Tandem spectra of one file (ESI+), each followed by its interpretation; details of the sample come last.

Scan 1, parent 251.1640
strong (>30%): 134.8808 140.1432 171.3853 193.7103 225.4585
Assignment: The ion is C15H23O3+. A better scan would help confirm this. Much of the strong signal is not assigned to this ion. The spectrum may be mixed. It comes off at 1742 s. Energy setting: 30.

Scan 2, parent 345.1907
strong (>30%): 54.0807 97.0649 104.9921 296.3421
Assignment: Ion formula probably C17H29O7+. This ion alone may not settle the call. Much of the strong signal is not assigned to this ion. The spectrum may be mixed. It comes off at 1742 s. Energy setting: 30.

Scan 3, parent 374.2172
strong (>30%): 59.0604 74.0966 [C4H12N+] 88.1122 [C5H14N+] 113.0597 [C6H9O2+] 172.2110 200.1245
medium (5-30%): 195.1136 345.2279
Assignment: Ion formula probably C18H32NO7+. A better scan would help confirm this. The spectrum may be mixed. It comes off at 1741 s. Energy setting: 30.

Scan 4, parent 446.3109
strong (>30%): 88.1119 [C5H14N+] 143.1669
medium (5-30%): 98.2005 221.5451
Assignment: Ion formula probably C23H44NO7+. A better scan would help confirm this. The spectrum may be mixed. It comes off at 1741 s. Energy setting: 30.

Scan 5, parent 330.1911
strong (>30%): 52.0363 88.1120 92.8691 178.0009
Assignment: Ion formula probably C16H28NO6+. A better scan would help confirm this. Much of the strong signal is not assigned to this ion. The spectrum may be mixed. It comes off at 1741 s. Energy setting: 30.

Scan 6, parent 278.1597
strong (>30%): 50.0355 97.0647 [C6H9O+] 115.0755 [C6H11O2+] 167.8758 172.9290
Assignment: Ion formula probably C12H24NO6+. A better scan would help confirm this. It comes off at 1742 s. Energy setting: 30.

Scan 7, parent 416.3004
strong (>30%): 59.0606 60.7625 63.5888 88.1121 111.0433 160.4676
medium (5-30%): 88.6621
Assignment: Ion formula probably C22H42NO6+. A better scan would help confirm this. Much of the strong signal is not assigned to this ion. The spectrum may be mixed. It comes off at 1743 s. Energy setting: 30.

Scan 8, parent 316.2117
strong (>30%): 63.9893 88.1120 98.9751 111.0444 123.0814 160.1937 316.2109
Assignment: Ion formula probably C16H30NO5+. A better scan would help confirm this. The spectrum may be mixed. It comes off at 1741 s. Energy setting: 30.

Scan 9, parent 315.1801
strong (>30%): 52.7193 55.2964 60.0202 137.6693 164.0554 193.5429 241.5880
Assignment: Ion formula probably C16H27O6+. This ion alone may not settle the call. Much of the strong signal is not assigned to this ion. It comes off at 1742 s. Energy setting: 30.

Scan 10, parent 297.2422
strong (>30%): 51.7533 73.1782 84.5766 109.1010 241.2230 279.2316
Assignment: C18H33O3+; most likely C18H32O3 as [M+H]+. No structure assigned. Much of the strong signal is not assigned to this ion. The spectrum may be mixed. It comes off at 1741 s. Energy setting: 30.

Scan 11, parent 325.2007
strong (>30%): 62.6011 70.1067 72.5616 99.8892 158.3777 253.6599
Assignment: Ion formula probably C18H29O5+. A better scan would help confirm this. Much of the strong signal is not assigned to this ion. The spectrum may be mixed. It comes off at 1741 s. Energy setting: 30.

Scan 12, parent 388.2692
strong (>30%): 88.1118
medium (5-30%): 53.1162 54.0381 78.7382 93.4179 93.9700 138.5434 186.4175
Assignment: Ion formula probably C20H38NO6+. A better scan would help confirm this. Much of the strong signal is not assigned to this ion. The spectrum may be mixed. It comes off at 1742 s. Energy setting: 30.

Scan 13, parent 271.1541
strong (>30%): 54.2904 111.0442 [C6H7O2+]
Assignment: The ion is C14H23O5+. This ion alone may not settle the call. The spectrum may be mixed. It comes off at 1743 s. Energy setting: 30.

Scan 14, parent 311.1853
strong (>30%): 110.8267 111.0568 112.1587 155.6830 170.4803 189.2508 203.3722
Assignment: Ion formula probably C17H27O5+. This ion alone may not settle the call. Much of the strong signal is not assigned to this ion. The spectrum may be mixed. It comes off at 1743 s. Energy setting: 30.

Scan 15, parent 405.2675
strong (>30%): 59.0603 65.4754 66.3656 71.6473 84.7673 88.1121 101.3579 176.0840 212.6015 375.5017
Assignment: Ion formula probably C20H38NO7+. What was isolated is the M+1 isotope of that ion. The spectrum may be mixed. It comes off at 1742 s. Energy setting: 30.

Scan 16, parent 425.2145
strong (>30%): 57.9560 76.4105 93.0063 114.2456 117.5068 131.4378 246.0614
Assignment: Ion formula probably C20H34NaO8+. This ion alone may not settle the call. Much of the strong signal is not assigned to this ion. The spectrum may be mixed. It comes off at 1742 s. Energy setting: 30.

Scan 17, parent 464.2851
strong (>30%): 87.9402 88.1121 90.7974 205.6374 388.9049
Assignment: Ion formula probably C22H42NO9+. A better scan would help confirm this. Much of the strong signal is not assigned to this ion. It comes off at 1741 s. Energy setting: 30.

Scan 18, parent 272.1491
strong (>30%): 100.9853 111.0445 [C6H7O2+] 167.1071 [C10H15O2+] 209.1175 [C12H17O3+ (CH5NO2 lost)] 255.1225 [C13H19O5+ (NH3 lost)]
medium (5-30%): 127.9645 213.2246
Assignment: Ion formula probably C13H22NO5+. The spectrum may be mixed. It comes off at 1743 s. Energy setting: 30.

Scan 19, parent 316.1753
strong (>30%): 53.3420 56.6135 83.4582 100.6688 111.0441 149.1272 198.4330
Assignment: The ion is C15H26NO6+. A better scan would help confirm this. Much of the strong signal is not assigned to this ion. The spectrum may be mixed. It comes off at 1743 s. Energy setting: 30.

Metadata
Organism or sample type: Caenorhabditis elegans
Mass spectrometer: Thermo Orbitrap ID-X Tribrid
Sample metadata: genotype: osm-8(dr170) ptr-23(dr180) double mutant; material: whole worms (day 1 adults); time: day 1 adult; method: positive mode lipidomics, C18; medium: NGM plates with OP50, 51 mM NaCl; chromatography: Reversed phase; Thermo Accucore Vanquish C18+ UHPLC (100 x 2.1mm, 1.5um)
Project: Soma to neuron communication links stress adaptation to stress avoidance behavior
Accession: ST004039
